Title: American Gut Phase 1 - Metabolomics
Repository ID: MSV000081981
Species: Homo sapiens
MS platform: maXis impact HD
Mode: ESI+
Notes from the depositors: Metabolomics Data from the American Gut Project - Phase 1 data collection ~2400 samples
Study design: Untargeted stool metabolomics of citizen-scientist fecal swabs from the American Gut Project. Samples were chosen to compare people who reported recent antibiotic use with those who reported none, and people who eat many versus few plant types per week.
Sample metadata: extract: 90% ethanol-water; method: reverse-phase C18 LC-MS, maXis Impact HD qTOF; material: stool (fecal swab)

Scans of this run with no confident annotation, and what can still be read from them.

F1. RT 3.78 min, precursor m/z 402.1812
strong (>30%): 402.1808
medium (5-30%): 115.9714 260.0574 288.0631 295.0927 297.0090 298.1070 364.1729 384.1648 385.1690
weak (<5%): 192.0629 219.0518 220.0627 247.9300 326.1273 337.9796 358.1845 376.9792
Peaks explained: 326.1273 C18H17FN3O2+, 298.1070 C17H16NO4+. Tentative composition C21H25FN3O4+.

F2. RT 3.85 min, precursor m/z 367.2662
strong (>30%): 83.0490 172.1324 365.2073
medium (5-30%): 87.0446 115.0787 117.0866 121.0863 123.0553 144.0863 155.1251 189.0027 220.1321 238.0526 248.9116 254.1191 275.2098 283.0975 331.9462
Low-mass fragments fit 123.0553 C6H7N2O+, 121.0863 C5H13O3+, 87.0446 C4H7O2+.

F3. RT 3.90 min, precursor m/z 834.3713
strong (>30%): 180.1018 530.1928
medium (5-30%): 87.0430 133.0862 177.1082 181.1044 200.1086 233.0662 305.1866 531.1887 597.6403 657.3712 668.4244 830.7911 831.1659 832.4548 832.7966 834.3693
Low-mass fragments fit 133.0862 C6H13O3+, 87.0430 C4H7O2+.

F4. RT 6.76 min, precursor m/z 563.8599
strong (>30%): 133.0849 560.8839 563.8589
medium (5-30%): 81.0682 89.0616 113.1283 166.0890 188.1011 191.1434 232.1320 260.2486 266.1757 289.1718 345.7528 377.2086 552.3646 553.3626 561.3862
Unassigned.
